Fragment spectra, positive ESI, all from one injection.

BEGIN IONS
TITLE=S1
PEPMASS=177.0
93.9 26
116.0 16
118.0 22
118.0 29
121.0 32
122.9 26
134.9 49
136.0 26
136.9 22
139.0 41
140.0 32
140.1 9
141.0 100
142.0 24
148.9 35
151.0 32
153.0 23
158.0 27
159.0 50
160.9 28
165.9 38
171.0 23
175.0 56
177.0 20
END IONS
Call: Likely inorganic or metal-containing ion. RT = 13.9 min

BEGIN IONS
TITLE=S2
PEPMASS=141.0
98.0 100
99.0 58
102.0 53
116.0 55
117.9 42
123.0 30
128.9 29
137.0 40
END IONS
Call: Likely inorganic or metal-containing ion. RT = 13.9 min

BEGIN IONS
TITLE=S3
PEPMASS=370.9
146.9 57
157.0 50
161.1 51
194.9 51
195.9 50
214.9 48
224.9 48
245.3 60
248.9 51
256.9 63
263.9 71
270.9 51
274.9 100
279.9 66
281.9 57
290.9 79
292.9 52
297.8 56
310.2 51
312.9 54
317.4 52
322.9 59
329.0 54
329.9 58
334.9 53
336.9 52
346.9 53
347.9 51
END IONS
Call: Likely inorganic or metal-containing ion. RT = 13.9 min

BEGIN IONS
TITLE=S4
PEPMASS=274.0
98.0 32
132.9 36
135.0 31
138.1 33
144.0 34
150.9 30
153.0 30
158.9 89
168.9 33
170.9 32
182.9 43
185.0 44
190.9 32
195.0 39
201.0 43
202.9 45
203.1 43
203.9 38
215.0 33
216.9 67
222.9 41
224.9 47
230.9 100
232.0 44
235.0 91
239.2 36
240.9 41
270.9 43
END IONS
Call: Likely inorganic or metal-containing ion. RT = 14.0 min

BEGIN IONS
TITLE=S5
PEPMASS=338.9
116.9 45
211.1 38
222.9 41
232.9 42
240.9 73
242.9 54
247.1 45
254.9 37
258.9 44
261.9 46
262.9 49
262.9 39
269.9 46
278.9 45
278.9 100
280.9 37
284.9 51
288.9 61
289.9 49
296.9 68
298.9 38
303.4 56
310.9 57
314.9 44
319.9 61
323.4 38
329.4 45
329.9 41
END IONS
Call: Likely inorganic or metal-containing ion. RT = 13.9 min

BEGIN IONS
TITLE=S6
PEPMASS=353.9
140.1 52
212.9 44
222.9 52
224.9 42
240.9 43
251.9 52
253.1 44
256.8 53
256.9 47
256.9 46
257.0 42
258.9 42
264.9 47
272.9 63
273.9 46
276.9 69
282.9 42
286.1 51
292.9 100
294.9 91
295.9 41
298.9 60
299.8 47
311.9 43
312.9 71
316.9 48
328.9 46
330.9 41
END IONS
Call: Likely inorganic or metal-containing ion. RT = 14.0 min

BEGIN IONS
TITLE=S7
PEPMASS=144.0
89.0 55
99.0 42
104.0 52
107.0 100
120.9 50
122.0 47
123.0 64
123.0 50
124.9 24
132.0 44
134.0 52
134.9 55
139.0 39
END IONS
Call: Likely inorganic or metal-containing ion. RT = 13.9 min

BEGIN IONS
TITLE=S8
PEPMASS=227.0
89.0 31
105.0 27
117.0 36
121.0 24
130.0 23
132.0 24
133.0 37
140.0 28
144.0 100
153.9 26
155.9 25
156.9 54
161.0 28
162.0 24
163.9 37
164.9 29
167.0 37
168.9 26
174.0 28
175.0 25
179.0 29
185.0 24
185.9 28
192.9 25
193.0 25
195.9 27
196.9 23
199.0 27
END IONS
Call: Likely inorganic or metal-containing ion. RT = 13.8 min

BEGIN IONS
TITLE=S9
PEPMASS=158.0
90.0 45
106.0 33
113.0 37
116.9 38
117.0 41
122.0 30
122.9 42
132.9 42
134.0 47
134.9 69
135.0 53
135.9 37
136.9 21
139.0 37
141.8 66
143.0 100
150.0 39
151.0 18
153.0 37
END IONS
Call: Likely inorganic or metal-containing ion. RT = 13.7 min

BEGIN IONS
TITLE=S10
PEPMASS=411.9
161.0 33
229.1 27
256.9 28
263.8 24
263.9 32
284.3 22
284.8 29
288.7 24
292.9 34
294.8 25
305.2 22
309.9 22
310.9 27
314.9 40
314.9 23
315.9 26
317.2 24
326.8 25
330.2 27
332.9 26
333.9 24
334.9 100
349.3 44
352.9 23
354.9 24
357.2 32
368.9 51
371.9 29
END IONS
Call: Likely inorganic or metal-containing ion. RT = 13.9 min

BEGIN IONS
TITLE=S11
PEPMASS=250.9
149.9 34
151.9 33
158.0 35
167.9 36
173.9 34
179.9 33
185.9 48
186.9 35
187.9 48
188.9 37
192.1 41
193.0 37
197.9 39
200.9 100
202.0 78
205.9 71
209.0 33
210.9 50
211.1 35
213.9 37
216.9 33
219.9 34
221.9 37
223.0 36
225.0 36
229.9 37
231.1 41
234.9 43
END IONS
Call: Likely inorganic or metal-containing ion. RT = 13.9 min

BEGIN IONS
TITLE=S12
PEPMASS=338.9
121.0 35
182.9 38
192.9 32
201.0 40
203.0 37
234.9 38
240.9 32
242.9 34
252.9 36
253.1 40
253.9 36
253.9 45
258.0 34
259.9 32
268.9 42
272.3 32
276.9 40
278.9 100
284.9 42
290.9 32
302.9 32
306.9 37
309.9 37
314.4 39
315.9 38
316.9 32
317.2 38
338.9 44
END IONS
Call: Likely inorganic or metal-containing ion. RT = 13.7 min
